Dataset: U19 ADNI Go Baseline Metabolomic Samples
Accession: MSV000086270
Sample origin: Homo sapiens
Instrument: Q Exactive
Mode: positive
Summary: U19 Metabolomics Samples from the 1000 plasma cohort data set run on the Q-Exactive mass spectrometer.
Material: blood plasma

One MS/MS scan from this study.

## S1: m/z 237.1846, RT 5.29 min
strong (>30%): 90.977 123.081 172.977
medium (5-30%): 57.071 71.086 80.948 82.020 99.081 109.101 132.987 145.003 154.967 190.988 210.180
C15H25O2+; most likely C15H24O2 as [M+H]+. No structure assigned. Much of the strong signal is not assigned to this ion.
